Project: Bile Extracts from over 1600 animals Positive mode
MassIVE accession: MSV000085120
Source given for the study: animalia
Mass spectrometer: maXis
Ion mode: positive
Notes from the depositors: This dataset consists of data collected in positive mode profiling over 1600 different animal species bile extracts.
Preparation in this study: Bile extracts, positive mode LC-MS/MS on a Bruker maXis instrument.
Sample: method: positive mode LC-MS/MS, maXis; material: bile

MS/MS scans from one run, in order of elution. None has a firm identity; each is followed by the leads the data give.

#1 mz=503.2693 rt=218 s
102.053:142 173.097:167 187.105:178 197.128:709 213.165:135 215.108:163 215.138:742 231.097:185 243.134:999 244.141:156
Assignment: Formula: undetermined. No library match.

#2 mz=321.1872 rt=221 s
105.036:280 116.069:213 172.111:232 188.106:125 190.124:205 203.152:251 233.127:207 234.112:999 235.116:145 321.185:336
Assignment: By mass alone: 116.069 C5H10NO2+. Formula: undetermined. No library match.

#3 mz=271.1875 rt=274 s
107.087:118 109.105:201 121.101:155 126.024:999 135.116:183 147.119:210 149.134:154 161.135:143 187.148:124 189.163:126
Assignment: By mass alone: 149.134 C11H17+, 107.087 C8H11+. Formula: undetermined. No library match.

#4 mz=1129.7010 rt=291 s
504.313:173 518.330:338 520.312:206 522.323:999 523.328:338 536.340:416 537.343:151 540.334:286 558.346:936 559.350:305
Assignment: Tentative composition C54H105N4O16S2+. Another ion of the same compound would help confirm this. Much of the strong signal is not assigned to this ion.

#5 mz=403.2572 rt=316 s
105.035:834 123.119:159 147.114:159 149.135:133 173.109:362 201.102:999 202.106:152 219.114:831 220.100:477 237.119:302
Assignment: Candidate ion formulas, none certain: C23H35N2O4+ (score 0.21, explains 79%). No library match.

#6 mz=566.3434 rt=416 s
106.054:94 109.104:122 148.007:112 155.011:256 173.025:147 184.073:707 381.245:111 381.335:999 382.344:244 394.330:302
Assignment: A weak lead: LPS 21:1, C27H52NO9P, [M+H]+.
Peak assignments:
- 155.011: C3H8O5P+
- 184.073: C5H15NO4P+
- 381.335: C24H45O3+
- 394.330: C24H44NO3+

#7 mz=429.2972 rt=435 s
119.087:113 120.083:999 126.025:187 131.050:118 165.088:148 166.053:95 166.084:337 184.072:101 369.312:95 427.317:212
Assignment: The ion is C25H42NaO4+. Another ion of the same compound would help confirm this. Much of the strong signal is not assigned to this ion.

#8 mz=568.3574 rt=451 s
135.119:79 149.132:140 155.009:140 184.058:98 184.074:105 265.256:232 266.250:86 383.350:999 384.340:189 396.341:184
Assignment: A weak lead: LPS 21:0, C27H54NO9P, [M+H]+.
Peak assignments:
- 135.119: C10H15+
- 149.132: C11H17+
- 184.074: C5H15NO4P+
- 265.256: C18H33O+
- 266.250: C17H32NO+
- 383.350: C24H47O3+

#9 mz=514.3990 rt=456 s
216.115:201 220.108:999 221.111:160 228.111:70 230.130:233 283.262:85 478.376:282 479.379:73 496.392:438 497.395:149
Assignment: Precursor loses H2O to 496.392, 2 H2O to 478.376. Formula: undetermined. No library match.

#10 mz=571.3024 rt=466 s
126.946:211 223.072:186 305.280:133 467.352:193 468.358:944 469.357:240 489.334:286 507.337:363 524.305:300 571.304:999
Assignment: Candidate ion formulas, none certain: C26H48N2NaO8S+ (score 0.11, explains 90%). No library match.

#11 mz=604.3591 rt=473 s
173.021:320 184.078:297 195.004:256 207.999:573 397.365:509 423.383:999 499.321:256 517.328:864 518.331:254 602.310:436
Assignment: A weak lead: LPS 22:0, C28H56NO9P, [M+Na]+. Another ion of the same compound would help confirm this.
Peak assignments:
- 397.365: C25H49O3+

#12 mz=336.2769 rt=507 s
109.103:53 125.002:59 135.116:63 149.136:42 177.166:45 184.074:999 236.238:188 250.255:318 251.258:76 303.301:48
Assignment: By mass alone: 109.103 C8H13+. Candidate ion formulas, none certain: C17H38NO5+ (score 0.09, explains 58%). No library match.

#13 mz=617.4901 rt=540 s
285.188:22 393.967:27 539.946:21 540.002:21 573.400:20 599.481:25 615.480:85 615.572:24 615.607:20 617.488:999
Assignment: Precursor loses H2O to 599.481. Formula: undetermined. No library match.

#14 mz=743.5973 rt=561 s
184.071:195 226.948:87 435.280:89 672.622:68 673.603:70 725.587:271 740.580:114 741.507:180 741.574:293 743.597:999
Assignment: Precursor loses H2O to 725.587. Formula: undetermined. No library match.

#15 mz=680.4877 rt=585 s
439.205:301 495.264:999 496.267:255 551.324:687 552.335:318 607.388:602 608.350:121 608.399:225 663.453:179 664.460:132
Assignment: [M+NH4]+ of C42H63O4P, probably Tris(2,4-di-tert-butylphenyl)phosphate, CC(C)(C)c1ccc(OP(=O)(Oc2ccc(C(C)(C)C)cc2C(C)(C)C)Oc2ccc(C(C)(C)C)cc2C(C)(C)C)c(C(C)(C)C)c1. Class: Organic phosphoric acids and derivatives.
Peak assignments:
- 439.205: C26H32O4P+
- 495.264: C30H40O4P+
- 551.324: C34H48O4P+
- 607.388: C38H56O4P+
- 663.453: C42H64O4P+
Ranked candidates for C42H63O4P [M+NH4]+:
- Tris(2,4-di-tert-butylphenyl)phosphate, CC(C)(C)c1ccc(OP(=O)(Oc2ccc(C(C)(C)C)cc2C(C)(C)C)Oc2ccc(C(C)(C)C)cc2C(C)(C)C)c(C(C)(C)C)c1: 78%
- not listed: 22%

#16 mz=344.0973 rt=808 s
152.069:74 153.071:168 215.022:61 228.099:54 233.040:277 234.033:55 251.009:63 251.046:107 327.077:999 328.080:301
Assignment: Likely metal adduct ion.
